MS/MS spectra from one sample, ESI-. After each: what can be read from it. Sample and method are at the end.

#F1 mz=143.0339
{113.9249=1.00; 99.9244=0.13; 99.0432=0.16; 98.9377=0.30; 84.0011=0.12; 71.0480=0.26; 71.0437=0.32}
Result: Reads as inorganic or metal-containing ion. The spectrum may be mixed. It comes off at 1475 s. Energy setting: 21.5.

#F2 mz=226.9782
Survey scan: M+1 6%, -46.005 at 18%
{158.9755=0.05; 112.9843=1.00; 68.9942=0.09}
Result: Reads as inorganic or metal-containing ion. This scan alone may not settle the call. It comes off at 1476 s. Energy setting: 21.5.

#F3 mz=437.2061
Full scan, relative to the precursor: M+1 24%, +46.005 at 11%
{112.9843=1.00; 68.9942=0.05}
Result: Tentative composition C23H30N2NaO5-. This ion alone may not settle the call. It comes off at 1476 s. Energy setting: 21.5.

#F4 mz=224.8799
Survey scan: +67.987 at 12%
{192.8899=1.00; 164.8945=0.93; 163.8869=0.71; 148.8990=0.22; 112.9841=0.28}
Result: Reads as inorganic or metal-containing ion. It comes off at 1477 s. Energy setting: 21.5.

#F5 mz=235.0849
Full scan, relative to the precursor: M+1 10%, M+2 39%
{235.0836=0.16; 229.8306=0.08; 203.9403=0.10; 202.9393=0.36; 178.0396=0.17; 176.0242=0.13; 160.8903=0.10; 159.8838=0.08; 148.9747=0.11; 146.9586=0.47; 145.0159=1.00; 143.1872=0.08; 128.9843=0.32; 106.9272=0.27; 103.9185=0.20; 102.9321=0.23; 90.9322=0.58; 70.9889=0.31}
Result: Reads as inorganic or metal-containing ion. This scan alone may not settle the call. It comes off at 1477 s. Energy setting: 21.5.

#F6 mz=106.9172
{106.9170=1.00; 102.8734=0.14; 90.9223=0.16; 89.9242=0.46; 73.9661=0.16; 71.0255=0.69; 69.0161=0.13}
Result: Reads as inorganic or metal-containing ion. It comes off at 1478 s. Energy setting: 21.5.

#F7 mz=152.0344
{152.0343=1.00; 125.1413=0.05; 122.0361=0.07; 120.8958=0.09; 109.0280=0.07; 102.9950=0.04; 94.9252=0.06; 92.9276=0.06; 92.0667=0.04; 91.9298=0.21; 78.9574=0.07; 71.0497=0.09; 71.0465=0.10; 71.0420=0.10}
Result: Precursor loses HNCO to 109.0280. It comes off at 1478 s. Energy setting: 21.5.

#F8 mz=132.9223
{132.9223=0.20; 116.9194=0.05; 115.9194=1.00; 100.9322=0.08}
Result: Reads as inorganic or metal-containing ion. This scan alone may not settle the call. It comes off at 1479 s. Energy setting: 21.5.

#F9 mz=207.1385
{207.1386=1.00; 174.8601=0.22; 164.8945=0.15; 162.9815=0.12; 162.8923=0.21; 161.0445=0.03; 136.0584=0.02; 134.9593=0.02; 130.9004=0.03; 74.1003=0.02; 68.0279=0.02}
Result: Reads as inorganic or metal-containing ion. The spectrum may be mixed. It comes off at 1479 s. Energy setting: 21.5.

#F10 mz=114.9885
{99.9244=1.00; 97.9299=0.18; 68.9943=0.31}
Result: Reads as inorganic or metal-containing ion. This scan alone may not settle the call. The spectrum may be mixed. It comes off at 1479 s. Energy setting: 21.5.

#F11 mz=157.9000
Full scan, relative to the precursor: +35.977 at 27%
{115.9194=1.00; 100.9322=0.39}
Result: Reads as inorganic or metal-containing ion. It comes off at 1480 s. Energy setting: 21.5.

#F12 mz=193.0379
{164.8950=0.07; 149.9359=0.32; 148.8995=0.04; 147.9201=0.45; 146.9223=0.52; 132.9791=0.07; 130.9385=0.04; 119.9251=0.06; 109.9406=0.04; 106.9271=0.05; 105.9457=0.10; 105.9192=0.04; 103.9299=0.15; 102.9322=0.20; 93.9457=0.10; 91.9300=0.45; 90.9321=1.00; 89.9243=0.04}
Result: Reads as inorganic or metal-containing ion. The spectrum may be mixed. It comes off at 1480 s. Energy setting: 21.5.

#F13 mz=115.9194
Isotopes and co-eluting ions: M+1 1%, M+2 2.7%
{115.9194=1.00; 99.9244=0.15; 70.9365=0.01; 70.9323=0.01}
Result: Reads as inorganic or metal-containing ion. This scan alone may not settle the call. It comes off at 1480 s. Energy setting: 21.5.

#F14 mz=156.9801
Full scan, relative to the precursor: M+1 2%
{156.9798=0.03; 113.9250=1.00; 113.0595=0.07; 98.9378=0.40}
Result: Reads as inorganic or metal-containing ion. It comes off at 1480 s. Energy setting: 21.5.

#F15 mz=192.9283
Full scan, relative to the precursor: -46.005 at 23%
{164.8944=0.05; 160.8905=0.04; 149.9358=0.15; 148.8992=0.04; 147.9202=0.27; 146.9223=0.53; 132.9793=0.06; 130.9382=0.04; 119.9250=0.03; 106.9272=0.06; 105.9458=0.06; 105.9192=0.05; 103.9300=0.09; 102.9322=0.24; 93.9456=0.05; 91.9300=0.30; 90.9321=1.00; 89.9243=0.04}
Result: Reads as inorganic or metal-containing ion. It comes off at 1480 s. Energy setting: 21.5.

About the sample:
Sample origin: Solanum lycopersicum
Instrument: Thermo Q Exactive Plus Orbitrap
Preparation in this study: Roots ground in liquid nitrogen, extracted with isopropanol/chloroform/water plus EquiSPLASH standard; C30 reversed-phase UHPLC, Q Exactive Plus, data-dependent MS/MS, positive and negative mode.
Strain: Moneymaker
Material: roots
Treatment: control (no waterlogging)
Method: C30 reversed phase, negative mode
Extract: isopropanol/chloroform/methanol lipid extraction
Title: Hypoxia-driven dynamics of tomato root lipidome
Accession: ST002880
